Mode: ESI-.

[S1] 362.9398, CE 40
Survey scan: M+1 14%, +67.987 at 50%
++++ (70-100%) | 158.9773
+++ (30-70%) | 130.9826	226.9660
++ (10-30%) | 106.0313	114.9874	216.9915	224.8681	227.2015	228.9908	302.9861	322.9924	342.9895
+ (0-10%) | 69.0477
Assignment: Likely inorganic or metal-containing ion. Estimated probability 0.80. Observed at 7.7 min.

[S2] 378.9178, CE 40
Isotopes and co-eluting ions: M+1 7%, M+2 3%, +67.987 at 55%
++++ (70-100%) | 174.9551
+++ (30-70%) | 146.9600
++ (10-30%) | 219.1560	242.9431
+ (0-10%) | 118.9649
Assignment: Likely inorganic or metal-containing ion. Estimated probability 0.80. Observed at 7.7 min.

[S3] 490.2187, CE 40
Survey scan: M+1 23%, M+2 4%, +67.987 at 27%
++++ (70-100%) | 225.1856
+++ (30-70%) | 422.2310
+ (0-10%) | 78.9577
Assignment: Tentatively the lipid LPE 14:1 (C19H38NO7P, [M-H+HCOONa]-). Another ion of the same compound would help confirm this. Estimated probability 0.56. Observed at 7.7 min.
Peaks:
  m/z 422.2310 C19H37NO7P- (CHNaO2 lost)
  m/z 225.1856 C14H25O2-
  m/z 78.9577 O3P-

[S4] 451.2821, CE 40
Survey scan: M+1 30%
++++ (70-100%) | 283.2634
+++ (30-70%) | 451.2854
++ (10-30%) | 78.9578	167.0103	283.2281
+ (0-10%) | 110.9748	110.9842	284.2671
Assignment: Likely CCCCCCCCCCCCCCCCCC(=O)OCC(O)COP(=O)(O)OC or a close isomer (C22H45O7P, [M-H]-). Likely class: Glycerophospholipids. Estimated probability 0.71. Observed at 7.7 min.
Ranked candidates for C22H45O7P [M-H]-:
  0.71 CCCCCCCCCCCCCCCCCC(=O)OCC(O)COP(=O)(O)OC
  0.03 CCCCCCCCCCCCCCCCCC(=O)OC(CO)COP(=O)(O)OC (in silico)
  0.26 none of these
Peaks:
  m/z 451.2854 C22H44O7P- precursor
  m/z 283.2634 C18H35O2- (C4H9O5P lost)
  m/z 283.2281 C17H31O3- (C5H13O4P lost)
  m/z 167.0103 C4H8O5P-
  m/z 110.9842 CH4O4P-
  m/z 78.9578 O3P-

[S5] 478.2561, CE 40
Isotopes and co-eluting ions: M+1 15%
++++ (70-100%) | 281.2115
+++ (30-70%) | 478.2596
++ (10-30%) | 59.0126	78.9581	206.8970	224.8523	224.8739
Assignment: Probably PE 17:1, C22H42NO8P, as [M-H]-. Estimated probability 0.85. Observed at 7.7 min.
Peaks:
  m/z 478.2596 C22H41NO8P- precursor
  m/z 281.2115 C17H29O3- (C5H12NO5P lost)
  m/z 78.9581 O3P-
  m/z 59.0126 C2H3O2-

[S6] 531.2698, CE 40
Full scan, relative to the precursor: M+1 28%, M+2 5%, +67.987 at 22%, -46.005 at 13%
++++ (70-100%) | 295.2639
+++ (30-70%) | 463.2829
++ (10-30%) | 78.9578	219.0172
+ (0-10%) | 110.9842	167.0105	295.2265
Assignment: Best ion formula, uncertain: C24H45NaO9P-. Another ion of the same compound would help confirm this. Estimated probability 0.67. Observed at 7.7 min.
Peaks:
  m/z 463.2829 C23H44O7P- (CHNaO2 lost)
  m/z 295.2639 C19H35O2-
  m/z 295.2265 C18H31O3-
  m/z 78.9578 O3P-

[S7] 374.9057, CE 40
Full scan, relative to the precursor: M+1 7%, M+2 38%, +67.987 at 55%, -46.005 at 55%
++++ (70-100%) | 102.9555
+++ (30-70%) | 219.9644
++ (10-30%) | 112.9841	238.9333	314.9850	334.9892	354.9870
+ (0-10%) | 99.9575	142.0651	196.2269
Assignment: Likely inorganic or metal-containing ion. A better scan would help confirm this. Estimated probability 0.78. Observed at 7.7 min.

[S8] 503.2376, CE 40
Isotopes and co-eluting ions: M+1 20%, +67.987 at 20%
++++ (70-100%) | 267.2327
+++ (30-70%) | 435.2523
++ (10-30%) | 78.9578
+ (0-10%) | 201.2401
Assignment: Probably LPA 18:1, C21H41O7P, as [M-H+HCOONa]-. Another ion of the same compound would help confirm this. Estimated probability 0.84. Observed at 7.7 min.
Peaks:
  m/z 267.2327 C17H31O2-
  m/z 78.9578 O3P-

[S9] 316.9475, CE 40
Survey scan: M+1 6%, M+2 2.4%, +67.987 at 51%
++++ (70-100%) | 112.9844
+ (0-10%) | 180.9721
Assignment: Reads as salt cluster ion (C5HO6F6Na2-). Estimated probability 0.95. Observed at 7.7 min.

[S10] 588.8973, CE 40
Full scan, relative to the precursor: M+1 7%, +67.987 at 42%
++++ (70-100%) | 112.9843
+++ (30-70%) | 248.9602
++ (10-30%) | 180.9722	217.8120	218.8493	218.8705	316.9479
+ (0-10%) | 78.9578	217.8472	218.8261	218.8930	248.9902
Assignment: Likely inorganic or metal-containing ion. Estimated probability 0.80. Observed at 7.7 min.

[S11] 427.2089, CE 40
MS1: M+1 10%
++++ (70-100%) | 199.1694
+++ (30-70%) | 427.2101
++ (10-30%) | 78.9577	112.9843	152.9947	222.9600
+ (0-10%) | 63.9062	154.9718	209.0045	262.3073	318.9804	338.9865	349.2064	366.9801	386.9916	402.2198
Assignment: Tentatively the lipid LPG 12:0 (C18H37O9P, [M-H]-). Estimated probability 0.77. Observed at 7.7 min.
Peaks:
  m/z 427.2101 C18H36O9P- precursor
  m/z 209.0045 C2H10O9P-
  m/z 199.1694 C12H23O2-
  m/z 152.9947 C3H6O5P-
  m/z 78.9577 O3P-

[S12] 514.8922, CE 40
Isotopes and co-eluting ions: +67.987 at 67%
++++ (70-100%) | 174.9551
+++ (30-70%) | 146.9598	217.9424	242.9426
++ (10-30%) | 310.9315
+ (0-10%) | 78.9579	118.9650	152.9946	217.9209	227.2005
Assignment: Likely inorganic or metal-containing ion. A better scan would help confirm this. Estimated probability 0.78. Observed at 7.7 min.

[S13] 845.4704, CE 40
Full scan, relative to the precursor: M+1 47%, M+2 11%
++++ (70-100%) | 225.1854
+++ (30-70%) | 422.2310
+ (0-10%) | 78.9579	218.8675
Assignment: Best ion formula, uncertain: C38H75N2O14P2-. Another ion of the same compound would help confirm this. Estimated probability 0.83. Observed at 7.7 min.
Peaks:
  m/z 225.1854 C14H25O2-
  m/z 78.9579 O3P-

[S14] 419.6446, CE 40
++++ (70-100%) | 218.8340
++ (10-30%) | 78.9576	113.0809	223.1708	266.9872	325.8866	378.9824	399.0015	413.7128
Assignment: Likely inorganic or metal-containing ion. Estimated probability 0.65. The spectrum may be mixed. Observed at 7.7 min.

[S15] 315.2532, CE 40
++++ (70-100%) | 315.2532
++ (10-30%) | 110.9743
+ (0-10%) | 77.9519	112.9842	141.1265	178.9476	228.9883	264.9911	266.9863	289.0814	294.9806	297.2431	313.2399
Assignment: Best ion formula, uncertain: C18H35O4-. The spectrum may be mixed. Observed at 7.7 min.

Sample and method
Sample origin: Edwardsiella tarda
MS platform: Agilent 6470A
Sample: strain: ATCC 15947; material: Bacterial cells; treatment: control (no arginine); time: 5 h; medium: M9 minimal medium; chromatography: Normal phase; Agilent ZORBAX Eclipse Plus C18 (100 x 2.1 mm, 3.5 µm)
Title: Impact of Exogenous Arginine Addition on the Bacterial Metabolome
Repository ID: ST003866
